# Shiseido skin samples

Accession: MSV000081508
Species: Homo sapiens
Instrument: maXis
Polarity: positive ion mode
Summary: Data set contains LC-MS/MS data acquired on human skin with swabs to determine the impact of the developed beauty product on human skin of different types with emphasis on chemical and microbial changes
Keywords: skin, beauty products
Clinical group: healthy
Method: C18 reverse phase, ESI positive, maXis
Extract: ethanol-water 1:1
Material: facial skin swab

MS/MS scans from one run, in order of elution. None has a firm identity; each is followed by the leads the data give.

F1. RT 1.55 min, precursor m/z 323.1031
157.0796 6
190.0499 7 C10H8NO3+
207.0490 9
209.0503 8
233.0648 22
251.0835 6 C15H11N2O2+ (C3H4O2 lost)
265.2668 6
275.9166 11
277.0989 100 C17H13N2O2+ (CH2O2 lost)
278.0956 7
279.1605 6
290.8948 7
290.9350 5
295.1080 29 C17H15N2O3+ (CO lost)
295.3101 5
296.0979 7
304.1072 9
304.9041 8
321.1498 5
Call: Likely formula C18H14N2O4 ([M+H]+, ion C18H15N2O4+). A better scan would help confirm this.
Chance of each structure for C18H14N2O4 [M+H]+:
0.12 CC(C(=O)O)N1C(=O)c2ccccc2N2C(=O)c3ccccc3C21 (in silico)
0.88 something else

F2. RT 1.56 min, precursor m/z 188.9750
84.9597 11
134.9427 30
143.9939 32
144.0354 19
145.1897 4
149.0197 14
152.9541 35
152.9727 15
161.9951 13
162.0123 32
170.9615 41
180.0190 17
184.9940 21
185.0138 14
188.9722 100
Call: Likely inorganic or metal-containing ion.

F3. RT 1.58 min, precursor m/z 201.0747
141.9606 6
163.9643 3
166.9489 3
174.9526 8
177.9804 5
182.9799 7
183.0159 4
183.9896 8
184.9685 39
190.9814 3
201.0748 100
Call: Likely inorganic or metal-containing ion. A better scan would help confirm this.

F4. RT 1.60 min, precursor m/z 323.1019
117.0903 7
129.0554 9 C6H9O3+
163.0260 6
189.0555 10 C11H9O3+
203.0606 5
207.0544 14 C13H7N2O+
207.1420 8
211.9630 10
219.0517 6
225.8637 20
232.8518 9
233.0707 14 C15H9N2O+ (C3H6O3 lost)
234.0743 7 C12H12NO4+ (C6H3N lost)
235.0686 5
235.8522 5
251.0760 16
259.0831 5
261.9296 9
277.0971 100 C17H13N2O2+ (CH2O2 lost)
278.0939 16
279.2248 5
295.1037 19
295.1586 10
296.1053 5
301.0574 8
305.8882 9
320.0530 7
320.9335 5
Call: Likely formula C18H14N2O4 ([M+H]+, ion C18H15N2O4+). A better scan would help confirm this.
Chance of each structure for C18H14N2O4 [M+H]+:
0.12 CC(C(=O)O)N1C(=O)c2ccccc2N2C(=O)c3ccccc3C21 (in silico)
0.88 something else

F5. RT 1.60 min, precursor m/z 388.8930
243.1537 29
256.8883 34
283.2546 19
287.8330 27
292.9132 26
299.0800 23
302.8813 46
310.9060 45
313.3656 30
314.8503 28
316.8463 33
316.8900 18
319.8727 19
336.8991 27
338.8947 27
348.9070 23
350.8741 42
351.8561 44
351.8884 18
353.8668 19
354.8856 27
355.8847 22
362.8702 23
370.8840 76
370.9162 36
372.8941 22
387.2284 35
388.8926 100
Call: Precursor loses H2O to 370.8840.

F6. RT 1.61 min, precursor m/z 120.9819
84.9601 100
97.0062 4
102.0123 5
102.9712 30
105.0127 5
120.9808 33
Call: Precursor loses H2O to 102.9712, 2 H2O to 84.9601.

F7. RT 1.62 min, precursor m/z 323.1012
146.0217 7
207.0564 6 C13H7N2O+
233.0649 24
240.2471 7
245.0390 11
251.0763 32
252.0902 8
252.8682 6
270.2930 7
275.0765 7
276.7782 7
277.0971 100 C17H13N2O2+ (CH2O2 lost)
278.0969 14
280.1259 4
282.9107 6
294.9242 6
295.1063 13 C17H15N2O3+ (CO lost)
296.1114 8
300.0480 7
304.9952 8
308.9169 11
312.9301 5
318.1185 7
Call: Tentative composition C18H15N2O4+. A better scan would help confirm this.
Chance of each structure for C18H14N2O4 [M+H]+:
0.12 CC(C(=O)O)N1C(=O)c2ccccc2N2C(=O)c3ccccc3C21 (in silico)
0.88 something else

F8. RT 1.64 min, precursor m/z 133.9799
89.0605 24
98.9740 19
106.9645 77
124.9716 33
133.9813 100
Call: Likely inorganic or metal-containing ion. A better scan would help confirm this.

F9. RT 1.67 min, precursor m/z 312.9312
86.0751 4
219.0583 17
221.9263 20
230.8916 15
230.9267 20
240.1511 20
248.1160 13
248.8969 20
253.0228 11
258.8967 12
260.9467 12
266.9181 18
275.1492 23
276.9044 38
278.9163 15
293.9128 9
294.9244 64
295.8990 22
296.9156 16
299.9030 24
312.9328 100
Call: Likely inorganic or metal-containing ion. A better scan would help confirm this.

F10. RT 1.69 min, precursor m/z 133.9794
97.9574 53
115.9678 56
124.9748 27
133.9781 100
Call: Likely inorganic or metal-containing ion. A better scan would help confirm this.

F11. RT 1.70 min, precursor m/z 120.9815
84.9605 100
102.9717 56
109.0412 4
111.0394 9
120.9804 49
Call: Precursor loses H2O to 102.9717, 2 H2O to 84.9605.

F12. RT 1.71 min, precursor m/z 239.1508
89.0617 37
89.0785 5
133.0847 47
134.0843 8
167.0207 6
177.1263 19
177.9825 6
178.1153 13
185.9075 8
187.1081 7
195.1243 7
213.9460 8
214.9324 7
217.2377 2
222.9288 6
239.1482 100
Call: Ion formula C10H23O6+; adduct and structure open. A better scan would help confirm this.

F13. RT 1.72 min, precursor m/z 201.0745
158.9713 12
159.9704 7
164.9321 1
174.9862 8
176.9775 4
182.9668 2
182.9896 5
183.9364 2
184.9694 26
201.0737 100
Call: Likely inorganic or metal-containing ion. A better scan would help confirm this.

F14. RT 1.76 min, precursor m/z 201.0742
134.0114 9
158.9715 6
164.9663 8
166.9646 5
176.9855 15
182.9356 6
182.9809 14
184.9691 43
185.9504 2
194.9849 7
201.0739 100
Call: Likely inorganic or metal-containing ion.

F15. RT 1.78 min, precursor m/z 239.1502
89.0588 29 C4H9O2+
107.0756 9
133.0879 37 C6H13O3+
148.9123 6
150.0188 3
151.1003 5
152.0679 2
155.9189 4
176.8959 3
177.1127 22 C8H17O4+ (C2H6O2 lost)
178.1156 5
195.1206 6 C8H19O5+ (C2H4O lost)
205.1042 3
208.1215 5
211.0452 2
221.0202 4
223.1238 7
230.9302 4
239.1494 100 C10H23O6+ (precursor)
Call: [M+H]+ of C10H22O6, probably pentaethylene glycol, OCCOCCOCCOCCOCCO. Likely class: Organooxygen compounds. A better scan would help confirm this.
Chance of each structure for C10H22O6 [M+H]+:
0.83 pentaethylene glycol, OCCOCCOCCOCCOCCO
0.17 something else
